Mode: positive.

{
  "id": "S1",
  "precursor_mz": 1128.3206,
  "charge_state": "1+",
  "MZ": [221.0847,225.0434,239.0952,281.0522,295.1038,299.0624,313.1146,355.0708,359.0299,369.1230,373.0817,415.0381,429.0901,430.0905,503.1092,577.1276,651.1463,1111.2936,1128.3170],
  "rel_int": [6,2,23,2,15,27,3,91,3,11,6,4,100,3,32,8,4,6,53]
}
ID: Reads as siloxane background ion. Confidence 0.95. Observed at 16.7 min.

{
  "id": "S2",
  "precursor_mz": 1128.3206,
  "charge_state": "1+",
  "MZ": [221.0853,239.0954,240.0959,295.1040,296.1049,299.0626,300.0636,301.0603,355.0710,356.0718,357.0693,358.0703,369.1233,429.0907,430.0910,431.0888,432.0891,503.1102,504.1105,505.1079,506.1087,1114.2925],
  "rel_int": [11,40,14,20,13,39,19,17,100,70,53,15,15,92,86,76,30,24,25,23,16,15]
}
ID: Reads as siloxane background ion. A better scan would help confirm this. Confidence 0.93. Observed at 16.7 min.

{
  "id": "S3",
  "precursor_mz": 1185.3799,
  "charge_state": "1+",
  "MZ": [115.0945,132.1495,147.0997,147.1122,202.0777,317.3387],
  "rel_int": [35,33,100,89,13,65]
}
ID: Small ions: 147.1122 C6H15N2O2+, 132.1495 C6H18N3+. No formula scored well. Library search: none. Observed at 16.7 min.

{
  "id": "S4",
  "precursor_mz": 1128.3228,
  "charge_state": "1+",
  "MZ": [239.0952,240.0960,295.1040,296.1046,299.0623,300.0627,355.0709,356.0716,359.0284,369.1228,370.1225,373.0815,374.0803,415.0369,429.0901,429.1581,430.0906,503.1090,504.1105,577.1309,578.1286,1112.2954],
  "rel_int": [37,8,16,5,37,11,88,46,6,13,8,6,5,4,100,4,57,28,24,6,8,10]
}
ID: Reads as siloxane background ion. Confidence 0.95. Observed at 16.8 min.

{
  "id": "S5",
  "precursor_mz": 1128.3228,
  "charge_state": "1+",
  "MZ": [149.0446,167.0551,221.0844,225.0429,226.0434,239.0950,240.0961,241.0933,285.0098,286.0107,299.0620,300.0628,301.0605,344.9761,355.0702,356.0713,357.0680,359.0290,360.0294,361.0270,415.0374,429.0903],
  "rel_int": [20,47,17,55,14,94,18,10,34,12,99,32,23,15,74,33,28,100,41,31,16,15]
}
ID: Reads as siloxane background ion. Confidence 0.95. Observed at 16.8 min.

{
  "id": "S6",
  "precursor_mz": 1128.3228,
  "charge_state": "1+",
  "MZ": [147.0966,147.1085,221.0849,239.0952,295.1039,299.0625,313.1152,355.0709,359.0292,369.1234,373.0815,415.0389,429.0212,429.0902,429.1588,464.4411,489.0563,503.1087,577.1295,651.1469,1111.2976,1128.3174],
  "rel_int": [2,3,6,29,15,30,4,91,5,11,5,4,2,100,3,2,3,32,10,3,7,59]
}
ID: Reads as siloxane background ion. Confidence 0.95. Observed at 16.8 min.

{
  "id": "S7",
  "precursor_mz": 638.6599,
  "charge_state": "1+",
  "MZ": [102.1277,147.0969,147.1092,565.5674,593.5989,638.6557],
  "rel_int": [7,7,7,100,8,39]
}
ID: Reads as inorganic or metal-containing ion. Confidence 0.80. Observed at 16.8 min.

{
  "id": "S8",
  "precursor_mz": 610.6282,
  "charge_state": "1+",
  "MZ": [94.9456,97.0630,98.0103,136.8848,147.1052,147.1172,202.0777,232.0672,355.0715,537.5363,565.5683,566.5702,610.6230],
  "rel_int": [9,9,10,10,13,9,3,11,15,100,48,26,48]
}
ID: Reads as inorganic or metal-containing ion. Confidence 0.80. Observed at 16.8 min.

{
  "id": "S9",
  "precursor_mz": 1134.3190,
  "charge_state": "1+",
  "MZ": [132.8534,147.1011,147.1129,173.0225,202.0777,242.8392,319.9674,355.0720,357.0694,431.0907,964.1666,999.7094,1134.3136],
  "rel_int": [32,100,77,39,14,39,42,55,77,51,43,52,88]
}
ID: Small ions: 147.1129 C6H15N2O2+, 147.1011 C7H15O3+. No formula scored well. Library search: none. Observed at 16.8 min.

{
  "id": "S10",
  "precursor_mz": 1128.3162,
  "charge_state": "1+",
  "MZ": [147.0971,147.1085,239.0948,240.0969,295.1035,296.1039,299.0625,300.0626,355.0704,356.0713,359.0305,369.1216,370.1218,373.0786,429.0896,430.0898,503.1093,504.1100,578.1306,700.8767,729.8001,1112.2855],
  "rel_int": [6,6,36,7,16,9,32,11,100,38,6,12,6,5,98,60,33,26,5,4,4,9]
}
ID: Reads as siloxane background ion. Confidence 0.95. Observed at 16.8 min.

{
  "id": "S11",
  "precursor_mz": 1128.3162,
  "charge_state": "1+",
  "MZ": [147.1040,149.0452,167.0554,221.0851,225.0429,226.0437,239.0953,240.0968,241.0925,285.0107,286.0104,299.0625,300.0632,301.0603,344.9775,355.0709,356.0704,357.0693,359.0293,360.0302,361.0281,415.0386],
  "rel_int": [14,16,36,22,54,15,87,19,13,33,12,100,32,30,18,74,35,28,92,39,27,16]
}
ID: Reads as siloxane background ion. Confidence 0.95. Observed at 16.8 min.

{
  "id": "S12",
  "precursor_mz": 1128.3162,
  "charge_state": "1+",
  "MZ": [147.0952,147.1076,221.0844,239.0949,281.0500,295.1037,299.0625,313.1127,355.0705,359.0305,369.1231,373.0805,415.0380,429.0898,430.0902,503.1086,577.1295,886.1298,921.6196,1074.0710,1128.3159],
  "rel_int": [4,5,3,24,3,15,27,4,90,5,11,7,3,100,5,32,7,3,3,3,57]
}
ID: Reads as siloxane background ion. Confidence 0.95. Observed at 16.8 min.

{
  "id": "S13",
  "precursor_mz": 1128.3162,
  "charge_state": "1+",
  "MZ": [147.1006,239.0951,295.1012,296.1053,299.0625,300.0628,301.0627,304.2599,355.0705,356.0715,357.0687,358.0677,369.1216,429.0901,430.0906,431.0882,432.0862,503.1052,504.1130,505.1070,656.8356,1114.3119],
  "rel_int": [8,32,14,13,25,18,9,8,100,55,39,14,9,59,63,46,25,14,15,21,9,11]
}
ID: Reads as siloxane background ion. Confidence 0.95. Observed at 16.8 min.

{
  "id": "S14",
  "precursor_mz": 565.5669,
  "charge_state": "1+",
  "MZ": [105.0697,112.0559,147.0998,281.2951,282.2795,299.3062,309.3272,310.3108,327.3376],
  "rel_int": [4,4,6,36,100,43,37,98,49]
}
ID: Likely N-[2-(hexadecanoylamino)ethyl]octadecanamide, CCCCCCCCCCCCCCCCCC(=O)NCCNC(=O)CCCCCCCCCCCCCCC or a close isomer (C36H72N2O2, [M+H]+). Class: Fatty Acyls. Confidence 0.73. Observed at 16.8 min.
Annotated peaks: 105.0697 = C8H9+ | 281.2951 = C18H37N2+ | 282.2795 = C18H36NO+ | 310.3108 = C20H40NO+
Candidates for C36H72N2O2 [M+H]+, with the chance of each: N-[2-(hexadecanoylamino)ethyl]octadecanamide, CCCCCCCCCCCCCCCCCC(=O)NCCNC(=O)CCCCCCCCCCCCCCC, p=73% | something else, p=27%

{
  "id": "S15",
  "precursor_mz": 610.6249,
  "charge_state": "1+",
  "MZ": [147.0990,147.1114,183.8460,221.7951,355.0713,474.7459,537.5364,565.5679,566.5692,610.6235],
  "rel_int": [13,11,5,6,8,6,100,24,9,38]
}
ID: Reads as inorganic or metal-containing ion. A better scan would help confirm this. Confidence 0.78. Observed at 16.8 min.

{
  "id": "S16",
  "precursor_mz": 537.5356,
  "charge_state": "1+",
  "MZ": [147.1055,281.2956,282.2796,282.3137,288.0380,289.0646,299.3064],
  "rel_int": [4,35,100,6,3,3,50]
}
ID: Likely N-[2-(hexadecanoylamino)ethyl]hexadecanamide, CCCCCCCCCCCCCCCC(=O)NCCNC(=O)CCCCCCCCCCCCCCC or a close isomer (C34H68N2O2, [M+H]+). Class: Fatty Acyls. Confidence 0.72. Observed at 16.8 min.
Annotated peaks: 282.2796 = C18H36NO+
Candidates for C34H68N2O2 [M+H]+, with the chance of each: N-[2-(hexadecanoylamino)ethyl]hexadecanamide, CCCCCCCCCCCCCCCC(=O)NCCNC(=O)CCCCCCCCCCCCCCC, p=72% | 2-hexyl-N-[2-(2-hexyldecanoylamino)ethyl]decanamide, CCCCCCCCC(CCCCCC)C(=O)NCCNC(=O)C(CCCCCC)CCCCCCCC, p=4% | something else, p=24%

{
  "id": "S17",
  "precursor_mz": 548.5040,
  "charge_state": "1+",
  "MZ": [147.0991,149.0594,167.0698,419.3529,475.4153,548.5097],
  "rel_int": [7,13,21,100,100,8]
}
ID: Composition C35H66NO3+; not identified further. Observed at 16.8 min.

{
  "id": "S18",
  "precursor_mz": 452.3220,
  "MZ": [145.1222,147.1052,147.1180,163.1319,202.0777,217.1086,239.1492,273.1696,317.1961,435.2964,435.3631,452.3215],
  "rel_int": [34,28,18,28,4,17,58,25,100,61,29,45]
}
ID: Ion formula probably C22H46NO8+. Observed at 16.8 min.

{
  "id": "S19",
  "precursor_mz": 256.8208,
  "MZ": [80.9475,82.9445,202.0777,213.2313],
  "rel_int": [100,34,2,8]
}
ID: Reads as inorganic or metal-containing ion. Confidence 0.65. Observed at 16.9 min.

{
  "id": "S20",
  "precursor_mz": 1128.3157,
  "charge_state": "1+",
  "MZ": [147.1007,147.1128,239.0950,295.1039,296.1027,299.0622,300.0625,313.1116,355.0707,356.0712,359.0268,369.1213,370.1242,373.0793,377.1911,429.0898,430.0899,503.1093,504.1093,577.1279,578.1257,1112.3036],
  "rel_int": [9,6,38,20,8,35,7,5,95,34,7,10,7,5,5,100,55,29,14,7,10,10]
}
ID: Reads as siloxane background ion. Confidence 0.95. Observed at 16.9 min.

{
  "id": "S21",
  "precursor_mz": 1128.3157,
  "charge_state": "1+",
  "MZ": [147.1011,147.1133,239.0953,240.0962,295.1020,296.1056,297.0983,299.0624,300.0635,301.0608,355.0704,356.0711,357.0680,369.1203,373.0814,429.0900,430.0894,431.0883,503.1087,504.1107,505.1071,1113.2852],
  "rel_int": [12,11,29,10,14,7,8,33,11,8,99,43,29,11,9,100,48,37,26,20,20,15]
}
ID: Reads as siloxane background ion. Confidence 0.95. Observed at 16.9 min.

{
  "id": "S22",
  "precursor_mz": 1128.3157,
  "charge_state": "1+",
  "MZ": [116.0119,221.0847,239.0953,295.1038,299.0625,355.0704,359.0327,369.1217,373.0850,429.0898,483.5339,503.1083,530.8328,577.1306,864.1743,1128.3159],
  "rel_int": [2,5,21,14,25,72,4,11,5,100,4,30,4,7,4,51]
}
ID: Reads as siloxane background ion. Confidence 0.95. Observed at 16.9 min.

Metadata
MS platform: Orbitrap ID-X
Study design: Lipidomics of the yeast Komagataella phaffii by reverse-phase LC-MS/MS and MSn on an Orbitrap ID-X. The data set serves lipid annotation using MS3 fragmentation; no experimental groups are compared.
Method: reverse phase, positive mode, MS/MS without DDA, Orbitrap ID-X
Run type: pooled QC
Data set: Komagataella phaffii lipids RP IDX
Tags: yeast, RP, lipids
Accession: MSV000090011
